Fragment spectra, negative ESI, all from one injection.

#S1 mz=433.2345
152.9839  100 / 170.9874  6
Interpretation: Best ion formula, uncertain: C21H38O7P-. A better scan would help confirm this. Retention time: 2127 s. Energy setting: 35.

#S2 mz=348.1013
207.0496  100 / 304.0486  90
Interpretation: Tentatively Ampicillin, CC1(C)SC2C(NC(=O)C(N)c3ccccc3)C(=O)N2C1C(=O)O or a related isomer (C16H19N3O4S, [M-H]-). A better scan would help confirm this. Confidence 0.56. Retention time: 2127 s. Energy setting: 35.
Ranked candidates for C16H19N3O4S [M-H]-: Ampicillin, CC1(C)SC2C(NC(=O)C(N)c3ccccc3)C(=O)N2C1C(=O)O, p=56% | CC1(C)SC2CN(NC(=O)Cc3ccccc3)C(=O)N2C1C(=O)O, p=3% | CC1(C(=O)O)CSC2C(NC(=O)C(N)c3ccccc3)C(=O)N2C1, p=3% | something else, p=38%
Peaks: 207.0496 C11H11O2S- (loss of C5H7N3O2)

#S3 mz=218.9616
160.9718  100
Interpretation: Best ion formula, uncertain: C8H5Cl2O3-. Much of the strong signal is not assigned to this ion. Retention time: 2128 s. Energy setting: 35.

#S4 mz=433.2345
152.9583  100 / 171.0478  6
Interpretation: A weak lead: LPA 18:2, C21H39O7P, [M-H]-. A better scan would help confirm this. Confidence 0.67. Retention time: 2129 s. Energy setting: 35.
Peaks: 152.9583 C2H2O6P-

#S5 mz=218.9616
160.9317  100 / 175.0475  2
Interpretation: Best ion formula, uncertain: C8H5Cl2O3-. Much of the strong signal is not assigned to this ion. Retention time: 2130 s. Energy setting: 35.

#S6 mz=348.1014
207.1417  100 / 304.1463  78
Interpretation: Best ion formula, uncertain: C16H18N3O4S-. A better scan would help confirm this. Much of the strong signal is not assigned to this ion. Retention time: 2130 s. Energy setting: 35.

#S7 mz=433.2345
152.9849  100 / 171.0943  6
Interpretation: Best ion formula, uncertain: C21H38O7P-. A better scan would help confirm this. Much of the strong signal is not assigned to this ion. Retention time: 2130 s. Energy setting: 35.

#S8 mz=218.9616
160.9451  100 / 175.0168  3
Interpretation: Best ion formula, uncertain: C8H5Cl2O3-. A better scan would help confirm this. Much of the strong signal is not assigned to this ion. Retention time: 2132 s. Energy setting: 35.

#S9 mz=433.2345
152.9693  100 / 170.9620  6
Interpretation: Best ion formula, uncertain: C21H38O7P-. A better scan would help confirm this. Much of the strong signal is not assigned to this ion. Retention time: 2132 s. Energy setting: 35.

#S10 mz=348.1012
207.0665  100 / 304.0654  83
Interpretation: Tentatively Ampicillin, CC1(C)SC2C(NC(=O)C(N)c3ccccc3)C(=O)N2C1C(=O)O or a related isomer (C16H19N3O4S, [M-H]-). A better scan would help confirm this. Confidence 0.56. Retention time: 2132 s. Energy setting: 35.
Ranked candidates for C16H19N3O4S [M-H]-: Ampicillin, CC1(C)SC2C(NC(=O)C(N)c3ccccc3)C(=O)N2C1C(=O)O, p=56% | CC1(C)SC2CN(NC(=O)Cc3ccccc3)C(=O)N2C1C(=O)O, p=3% | CC1(C(=O)O)CSC2C(NC(=O)C(N)c3ccccc3)C(=O)N2C1, p=3% | something else, p=38%
Peaks: 304.0654 C15H14NO4S- (loss of CH4N2) | 207.0665 C11H11O4- (loss of C5H7N3S)

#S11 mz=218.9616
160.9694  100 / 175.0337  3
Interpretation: Best ion formula, uncertain: C8H5Cl2O3-. Much of the strong signal is not assigned to this ion. Retention time: 2133 s. Energy setting: 35.

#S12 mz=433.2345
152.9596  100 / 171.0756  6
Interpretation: A weak lead: LPA 18:2, C21H39O7P, [M-H]-. A better scan would help confirm this. Confidence 0.67. Retention time: 2134 s. Energy setting: 35.
Peaks: 152.9596 C2H2O6P-

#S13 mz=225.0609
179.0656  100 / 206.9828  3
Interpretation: Best ion formula, uncertain: C7H13O8-. Much of the strong signal is not assigned to this ion. Retention time: 2134 s. Energy setting: 35.

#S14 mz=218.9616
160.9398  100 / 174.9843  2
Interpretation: Ion formula C8H5Cl2O3-; adduct and structure open. A better scan would help confirm this. Much of the strong signal is not assigned to this ion. Retention time: 2134 s. Energy setting: 35.

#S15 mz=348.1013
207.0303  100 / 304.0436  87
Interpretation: Tentatively Ampicillin, CC1(C)SC2C(NC(=O)C(N)c3ccccc3)C(=O)N2C1C(=O)O or a related isomer (C16H19N3O4S, [M-H]-). A better scan would help confirm this. Confidence 0.56. Retention time: 2135 s. Energy setting: 35.
Ranked candidates for C16H19N3O4S [M-H]-: Ampicillin, CC1(C)SC2C(NC(=O)C(N)c3ccccc3)C(=O)N2C1C(=O)O, p=56% | CC1(C)SC2CN(NC(=O)Cc3ccccc3)C(=O)N2C1C(=O)O, p=3% | CC1(C(=O)O)CSC2C(NC(=O)C(N)c3ccccc3)C(=O)N2C1, p=3% | something else, p=38%

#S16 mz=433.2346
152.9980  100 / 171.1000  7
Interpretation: Best ion formula, uncertain: C21H38O7P-. Much of the strong signal is not assigned to this ion. Retention time: 2136 s. Energy setting: 35.

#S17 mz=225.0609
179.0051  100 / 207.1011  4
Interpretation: Best ion formula, uncertain: C7H13O8-. A better scan would help confirm this. Much of the strong signal is not assigned to this ion. Retention time: 2136 s. Energy setting: 35.

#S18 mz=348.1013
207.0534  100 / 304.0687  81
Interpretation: Tentatively Ampicillin, CC1(C)SC2C(NC(=O)C(N)c3ccccc3)C(=O)N2C1C(=O)O or a related isomer (C16H19N3O4S, [M-H]-). A better scan would help confirm this. Confidence 0.56. Retention time: 2136 s. Energy setting: 35.
Ranked candidates for C16H19N3O4S [M-H]-: Ampicillin, CC1(C)SC2C(NC(=O)C(N)c3ccccc3)C(=O)N2C1C(=O)O, p=56% | CC1(C)SC2CN(NC(=O)Cc3ccccc3)C(=O)N2C1C(=O)O, p=3% | CC1(C(=O)O)CSC2C(NC(=O)C(N)c3ccccc3)C(=O)N2C1, p=3% | something else, p=38%

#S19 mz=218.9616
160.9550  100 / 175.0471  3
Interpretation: Tentatively 2,4-Dichlorophenoxyacetic acid, O=C(O)COc1ccc(Cl)cc1Cl (C8H6Cl2O3, [M-H]-). Much of the strong signal is not assigned to this ion. Retention time: 2136 s. Energy setting: 35.

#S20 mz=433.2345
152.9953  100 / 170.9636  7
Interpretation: Probably LPA 18:2, C21H39O7P, as [M-H]-. Confidence 0.72. Retention time: 2137 s. Energy setting: 35.
Peaks: 152.9953 C3H6O5P-

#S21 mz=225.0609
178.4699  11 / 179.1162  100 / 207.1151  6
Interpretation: Best ion formula, uncertain: C7H13O8-. A better scan would help confirm this. Much of the strong signal is not assigned to this ion. Retention time: 2138 s. Energy setting: 35.

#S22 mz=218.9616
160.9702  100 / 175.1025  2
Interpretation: Ion formula C8H5Cl2O3-; adduct and structure open. A better scan would help confirm this. Much of the strong signal is not assigned to this ion. Retention time: 2138 s. Energy setting: 35.

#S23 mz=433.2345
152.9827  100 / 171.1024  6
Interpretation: Best ion formula, uncertain: C21H38O7P-. A better scan would help confirm this. Retention time: 2139 s. Energy setting: 35.

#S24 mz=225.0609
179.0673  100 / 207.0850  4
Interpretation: Best ion formula, uncertain: C7H13O8-. Much of the strong signal is not assigned to this ion. Retention time: 2139 s. Energy setting: 35.

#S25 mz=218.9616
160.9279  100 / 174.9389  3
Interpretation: Ion formula C8H5Cl2O3-; adduct and structure open. A better scan would help confirm this. Much of the strong signal is not assigned to this ion. Retention time: 2140 s. Energy setting: 35.

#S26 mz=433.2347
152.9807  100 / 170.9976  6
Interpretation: Best ion formula, uncertain: C21H38O7P-. A better scan would help confirm this. Much of the strong signal is not assigned to this ion. Retention time: 2141 s. Energy setting: 35.

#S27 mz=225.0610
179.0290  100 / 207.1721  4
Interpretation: Best ion formula, uncertain: C7H13O8-. A better scan would help confirm this. Much of the strong signal is not assigned to this ion. Retention time: 2141 s. Energy setting: 35.

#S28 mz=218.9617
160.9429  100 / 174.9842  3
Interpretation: Ion formula C8H5Cl2O3-; adduct and structure open. A better scan would help confirm this. Much of the strong signal is not assigned to this ion. Retention time: 2142 s. Energy setting: 35.

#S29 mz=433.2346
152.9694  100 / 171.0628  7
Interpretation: Best ion formula, uncertain: C21H38O7P-. A better scan would help confirm this. Much of the strong signal is not assigned to this ion. Retention time: 2143 s. Energy setting: 35.

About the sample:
Listed for the study as a whole: Jatropha curcas, blank sample
MS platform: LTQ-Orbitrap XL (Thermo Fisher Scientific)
This injection: tissue: fruit; dev stage: stage 2; isolate: KDRI2022_SE15_JC0002
Dataset: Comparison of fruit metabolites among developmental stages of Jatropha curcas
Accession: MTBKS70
